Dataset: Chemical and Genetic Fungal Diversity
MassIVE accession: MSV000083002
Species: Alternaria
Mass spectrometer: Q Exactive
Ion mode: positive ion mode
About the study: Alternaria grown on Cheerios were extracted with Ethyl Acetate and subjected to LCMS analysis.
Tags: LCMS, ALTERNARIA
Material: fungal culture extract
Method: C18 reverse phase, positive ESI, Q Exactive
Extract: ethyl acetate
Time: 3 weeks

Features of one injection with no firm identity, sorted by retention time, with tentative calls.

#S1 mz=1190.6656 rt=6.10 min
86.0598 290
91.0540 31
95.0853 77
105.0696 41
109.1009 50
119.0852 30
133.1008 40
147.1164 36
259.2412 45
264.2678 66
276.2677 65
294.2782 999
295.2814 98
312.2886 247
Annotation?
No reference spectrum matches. No confident formula. By mass alone: 95.0853 C7H11+, 86.0598 C4H8NO+.

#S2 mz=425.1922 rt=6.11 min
111.0803 95 C7H11O+
310.1168 584 C17H19NaO4+•
311.1204 69
353.1718 103 C20H26NaO4+ loss of C3H4O2
363.1563 249 C21H24NaO4+ loss of C2H6O2
379.1481 180
381.1108 121
381.1657 849 C21H26NaO5+ loss of C2H4O
382.1692 120
389.1320 83
406.1495 67
407.1405 120
407.1824 301 C23H28NaO5+ loss of H2O
425.1929 999 C23H30NaO6+ precursor
Identity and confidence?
Ion C23H30NaO6+, likely [M+Na]+ of C23H30O6; structure open. A better scan would help confirm this.

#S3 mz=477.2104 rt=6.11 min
55.0181 429 C3H3O+
69.0335 158 C4H5O+
111.0802 999 C7H11O+
285.1115 137 C17H17O4+ loss of C8H16O5
289.0070 154
321.0697 195
337.2729 186
341.1372 154 C20H21O5+ loss of C5H12O4
377.0959 990
378.0988 135
401.1582 434 C22H25O7+ loss of C3H8O2
413.1580 200 C23H25O7+ loss of C2H8O2
427.1743 136 C24H27O7+ loss of CH6O2
445.1848 865 C24H29O8+ loss of CH4O
Best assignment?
Ion C25H33O9+, likely [M+H]+ of C25H32O9; structure open.

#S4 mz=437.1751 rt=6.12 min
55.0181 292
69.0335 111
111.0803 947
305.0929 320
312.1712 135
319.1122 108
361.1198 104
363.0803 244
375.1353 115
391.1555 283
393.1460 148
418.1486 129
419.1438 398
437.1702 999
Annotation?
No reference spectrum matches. No confident formula. By mass alone: 111.0803 C7H11O+, 69.0335 C4H5O+, 55.0181 C3H3O+.

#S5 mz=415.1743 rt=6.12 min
69.0699 87 C5H9+
83.0490 92 C5H7O+
111.0802 154 C7H11O+
119.0853 184 C9H11+
220.1691 124
253.1946 180 C19H25+ loss of C4H2O7
271.2052 327
285.1112 84 C17H17O4+ loss of C6H10O3
286.1148 139
327.1576 102 C20H23O4+ loss of C3H4O3
342.1408 83
343.1457 70
371.1421 120
415.1745 999 C23H27O7+ precursor
Best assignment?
Ion C23H27O7+, likely [M+H]+ of C23H26O7; structure open.

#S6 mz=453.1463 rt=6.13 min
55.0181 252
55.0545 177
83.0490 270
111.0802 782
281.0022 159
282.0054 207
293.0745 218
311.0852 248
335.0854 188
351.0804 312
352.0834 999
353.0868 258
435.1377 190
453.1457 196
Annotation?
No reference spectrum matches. No confident formula. By mass alone: 111.0802 C7H11O+, 83.0490 C5H7O+, 55.0545 C4H7+, 55.0181 C3H3O+.

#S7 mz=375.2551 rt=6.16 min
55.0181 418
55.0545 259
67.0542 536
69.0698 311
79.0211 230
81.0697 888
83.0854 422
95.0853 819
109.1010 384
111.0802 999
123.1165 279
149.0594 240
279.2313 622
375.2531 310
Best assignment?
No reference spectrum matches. Formula candidates: C20H39O4S+ (score 0.42, explains 97%). By mass alone: 123.1165 C9H15+, 111.0802 C7H11O+, 109.1010 C8H13+, 95.0853 C7H11+, 83.0854 C6H11+, 81.0697 C6H9+, 69.0698 C5H9+, 67.0542 C5H7+, 55.0545 C4H7+, 55.0181 C3H3O+.

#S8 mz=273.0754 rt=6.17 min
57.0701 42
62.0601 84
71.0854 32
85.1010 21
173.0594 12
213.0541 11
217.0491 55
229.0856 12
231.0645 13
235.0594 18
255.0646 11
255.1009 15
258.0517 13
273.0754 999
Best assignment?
Best ion formula, uncertain: C15H13O5+. Possibly formed in the source.

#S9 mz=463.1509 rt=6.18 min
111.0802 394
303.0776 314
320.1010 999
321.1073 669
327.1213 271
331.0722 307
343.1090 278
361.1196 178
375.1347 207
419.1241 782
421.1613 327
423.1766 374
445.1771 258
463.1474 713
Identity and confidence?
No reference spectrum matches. No confident formula. By mass alone: 111.0802 C7H11O+.

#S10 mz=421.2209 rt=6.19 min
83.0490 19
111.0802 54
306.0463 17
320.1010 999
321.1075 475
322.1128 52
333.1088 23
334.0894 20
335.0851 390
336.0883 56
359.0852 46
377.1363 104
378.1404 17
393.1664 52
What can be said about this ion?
The ion is C23H33O7+. A better scan would help confirm this. Much of the strong signal is not assigned to this ion.

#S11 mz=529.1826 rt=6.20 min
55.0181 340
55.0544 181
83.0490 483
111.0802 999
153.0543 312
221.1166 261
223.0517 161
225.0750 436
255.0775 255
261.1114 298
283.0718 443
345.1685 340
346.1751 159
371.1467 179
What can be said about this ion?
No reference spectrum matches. Formula candidates: C29H30NaO8+ (score 0.26, explains 100%). By mass alone: 153.0543 C8H9O3+, 111.0802 C7H11O+, 83.0490 C5H7O+, 55.0544 C4H7+, 55.0181 C3H3O+.

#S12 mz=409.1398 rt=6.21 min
55.0181 144 C3H3O+
55.0545 91 C4H7+
95.0853 105 C7H11+
111.0802 316 C7H11O+
175.1477 151 C13H19+
206.1536 174
277.0980 121 C16H18ClO2+ loss of C5H8O4
291.1140 346 C17H20ClO2+ loss of C4H6O4
314.1506 184 C19H22O4+•
319.1452 360 C19H24ClO2+ loss of C2H2O4
347.1402 999 C20H24ClO3+ loss of CH2O3
348.1437 182
349.1176 502
390.2788 93
What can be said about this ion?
Best ion formula, uncertain: C21H26ClO6+.

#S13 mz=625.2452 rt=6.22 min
69.0699 45 C5H9+
139.0751 70 C8H11O2+
195.0624 324 C8H12NaO4+
209.1532 198 C13H21O2+
281.0989 584 C12H18NaO6+
282.1023 39
363.1218 73
367.1358 406 C16H24NaO8+
391.1161 55
409.1267 56
453.1720 196 C20H30NaO10+ loss of C8H12O4
505.1849 56
539.2090 109
625.2445 999 C28H42NaO14+ precursor
Annotation?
[M+Na]+ of C28H42O14; best candidate, uncertain: CC1CC(=O)OC(C)CC(=O)OC(C)CC(=O)OC(C)CC(=O)OC(C)CC(=O)OC(C)CC(=O)OC(C)CC(=O)O1. Class: Carboxylic acids and derivatives.
Ranked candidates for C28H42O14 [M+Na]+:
- CC1CC(=O)OC(C)CC(=O)OC(C)CC(=O)OC(C)CC(=O)OC(C)CC(=O)OC(C)CC(=O)OC(C)CC(=O)O1: 54%
- CCC1OC(=O)C(CC)OC(=O)C(CC)OC(=O)C(CC)OC(=O)C(CC)OC(=O)C(CC)OC(=O)C(CC)OC1=O: 6%
- not listed: 40%

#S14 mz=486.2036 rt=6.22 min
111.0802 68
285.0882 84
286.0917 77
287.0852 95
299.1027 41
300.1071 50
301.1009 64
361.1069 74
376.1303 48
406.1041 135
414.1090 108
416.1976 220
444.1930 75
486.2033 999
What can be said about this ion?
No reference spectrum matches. No confident formula. Mass differences fit C2H2O to 444.1930. By mass alone: 111.0802 C7H11O+.

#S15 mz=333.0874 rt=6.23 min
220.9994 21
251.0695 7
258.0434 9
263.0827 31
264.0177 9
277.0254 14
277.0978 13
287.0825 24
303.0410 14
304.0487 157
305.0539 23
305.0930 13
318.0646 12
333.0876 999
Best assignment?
Likely metal adduct ion.

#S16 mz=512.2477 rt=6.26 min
55.0181 67 C3H3O+
83.0490 91 C5H7O+
111.0802 191 C7H11O+
257.1163 62 C16H17O3+
270.1242 56
271.1322 73 C17H19O3+
288.1348 67
289.1423 67 C17H21O4+
299.1268 63
301.1426 99 C18H21O4+
302.1498 81
383.1864 78
477.2107 999 C25H33O9+ loss of H2O + NH3
478.2139 153
Which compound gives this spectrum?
Ion C25H38NO10+, likely [M+NH4]+ of C25H34O10; structure open.

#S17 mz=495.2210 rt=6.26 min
55.0180 114 C3H3O+
83.0490 186 C5H7O+
111.0802 336 C7H11O+
257.1166 119 C16H17O3+
260.1401 102 C16H20O3+•
270.1241 108 C17H18O3+•
271.1320 114 C17H19O3+
289.1423 106 C17H21O4+
299.1271 101 C18H19O4+ loss of C7H16O6
301.1420 178 C18H21O4+ loss of C7H14O6
302.1498 116 C18H22O4+•
383.1846 129 C23H27O5+ loss of C2H8O5
477.2107 999 C25H33O9+ loss of H2O
478.2147 147
What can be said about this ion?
Ion C25H35O10+, likely [M+H]+ of C25H34O10; structure open.

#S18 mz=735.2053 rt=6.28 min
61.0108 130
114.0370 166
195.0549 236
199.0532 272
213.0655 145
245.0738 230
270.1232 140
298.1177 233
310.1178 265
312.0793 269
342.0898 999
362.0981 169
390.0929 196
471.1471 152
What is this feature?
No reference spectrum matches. No confident formula.

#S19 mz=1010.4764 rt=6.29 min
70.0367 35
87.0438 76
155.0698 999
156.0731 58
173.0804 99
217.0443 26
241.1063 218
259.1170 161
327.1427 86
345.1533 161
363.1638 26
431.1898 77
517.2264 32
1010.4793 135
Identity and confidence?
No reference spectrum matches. No confident formula. By mass alone: 155.0698 C8H11O3+, 87.0438 C4H7O2+.

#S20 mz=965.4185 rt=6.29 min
69.0334 999 C4H5O+
87.0438 59 C4H7O2+
155.0698 604 C8H11O3+
156.0730 12
173.0804 57 C8H13O4+
191.0909 11
241.1063 103 C12H17O5+
259.1169 71 C12H19O6+
277.1276 11
327.1429 29
345.1532 50 C16H25O8+
431.1899 16
Annotation?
Best ion formula, uncertain: C44H69O23+.

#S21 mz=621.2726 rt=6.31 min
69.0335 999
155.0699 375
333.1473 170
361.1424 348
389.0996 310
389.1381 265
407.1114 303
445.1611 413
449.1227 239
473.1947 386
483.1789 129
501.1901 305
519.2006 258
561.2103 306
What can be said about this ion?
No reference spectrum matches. No confident formula. By mass alone: 155.0699 C8H11O3+, 69.0335 C4H5O+.

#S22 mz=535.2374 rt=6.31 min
69.0335 999 C4H5O+
70.0368 20
74.0963 27
87.0439 147 C4H7O2+
105.0544 31
155.0699 357 C8H11O3+
173.0805 82 C8H13O4+
191.0911 38
241.1065 32
259.1172 63 C12H19O6+
277.1279 21
446.2044 17
492.2095 21
535.2318 20 C24H39O13+ precursor
What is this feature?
[M+H]+ of C24H38O13; a weak lead is CC(O)CC(=O)OC(C)CC(=O)OC(C)CC(=O)OC(C)CC(=O)OC(C)CC(=O)OC(C)CC(=O)O or something close to it.
Ranked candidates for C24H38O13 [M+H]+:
- CC(O)CC(=O)OC(C)CC(=O)OC(C)CC(=O)OC(C)CC(=O)OC(C)CC(=O)OC(C)CC(=O)O: 42%
- not listed: 58%

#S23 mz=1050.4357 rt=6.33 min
155.0342 72 C7H7O4+
155.0699 999 C8H11O3+
173.0805 73 C8H13O4+
223.0597 79 C11H11O5+
241.0697 76 C11H13O6+
241.1063 174 C12H17O5+
259.0804 296 C11H15O7+
259.1164 88 C12H19O6+
327.1057 145
345.1158 70
345.1533 81 C16H25O8+
395.1324 74 C19H23O9+
413.1418 130
499.1787 69
What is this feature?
Best ion formula, uncertain: C45H73NNaO25+. This ion alone may not settle the call.

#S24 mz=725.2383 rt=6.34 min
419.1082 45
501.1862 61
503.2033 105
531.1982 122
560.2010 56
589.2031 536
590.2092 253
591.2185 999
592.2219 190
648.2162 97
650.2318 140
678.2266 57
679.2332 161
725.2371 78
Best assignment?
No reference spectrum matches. Formula candidates: C32H41N2O17+ (score 0.50, explains 100%). If right, neutral C32H40N2O17, [M+H]+. If C32H41N2O17+: fragment formulas: 679.2332 C31H39N2O15+, 591.2185 C28H35N2O12+, 589.2031 C28H33N2O12+, 501.1862 C25H29N2O9+, 419.1082 C19H19N2O9+. Mass differences fit CH2O2 to 679.2332.

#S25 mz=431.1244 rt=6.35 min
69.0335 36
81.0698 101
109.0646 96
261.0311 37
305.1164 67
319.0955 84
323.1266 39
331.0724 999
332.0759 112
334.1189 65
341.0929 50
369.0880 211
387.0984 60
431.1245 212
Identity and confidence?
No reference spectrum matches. Formula candidates: C21H20FN2O7+ (score 0.19, explains 100%). By mass alone: 109.0646 C7H9O+, 81.0698 C6H9+.

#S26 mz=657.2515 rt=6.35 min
69.0699 558 C5H9+
363.1219 352 C22H19O5+
377.0996 548 C22H17O6+
377.1385 420 C23H21O5+
405.1317 999 C24H21O6+
423.1426 962 C24H23O7+
473.1948 415 C29H29O6+ loss of C5H12O7
491.2057 503 C29H31O7+ loss of C5H10O6
501.1901 438
507.2004 606 C29H31O8+ loss of C5H10O5
519.2007 678 C30H31O8+ loss of C4H10O5
537.2111 553 C30H33O9+ loss of C4H8O4
551.2271 334 C31H35O9+ loss of C3H6O4
597.2314 335 C32H37O11+ loss of C2H4O2
What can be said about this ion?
Ion C34H41O13+, likely [M+H]+ of C34H40O13; structure open.

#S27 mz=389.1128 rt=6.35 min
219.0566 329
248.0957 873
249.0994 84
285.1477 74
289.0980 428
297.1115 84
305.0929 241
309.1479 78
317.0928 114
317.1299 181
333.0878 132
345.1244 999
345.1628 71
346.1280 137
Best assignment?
Likely metal adduct ion.

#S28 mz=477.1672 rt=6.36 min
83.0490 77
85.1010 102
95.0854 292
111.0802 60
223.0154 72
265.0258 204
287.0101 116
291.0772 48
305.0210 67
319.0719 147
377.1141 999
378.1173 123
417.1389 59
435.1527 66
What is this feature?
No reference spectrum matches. No confident formula. By mass alone: 111.0802 C7H11O+, 95.0854 C7H11+, 85.1010 C6H13+, 83.0490 C5H7O+.

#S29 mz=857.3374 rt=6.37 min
195.0625 525 C8H12NaO4+
255.0834 138 C10H16NaO6+
281.0989 999 C12H18NaO6+
282.1024 47
341.1196 128 C14H22NaO8+
367.1353 591 C16H24NaO8+
427.1563 121 C18H28NaO10+
453.1720 346 C20H30NaO10+
513.1932 114 C22H34NaO12+
539.2089 201
599.2296 62
625.2446 101 C28H42NaO14+
711.2801 60 C32H48NaO16+ loss of C6H10O4
857.3376 580 C38H58NaO20+ precursor
Best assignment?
Ion C38H58NaO20+, likely [M+Na]+ of C38H58O20; structure open.
Ranked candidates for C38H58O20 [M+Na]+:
- CC(=O)OC(C)CC(=O)OC(C)CC(=O)OC(C)CC(=O)OC(C)CC(=O)OC(C)CC(=O)OC(C)CC(=O)OC(C)CC(=O)OC(C)CC(=O)OC(C)CC(=O)O (in silico): 22%
- not listed: 78%
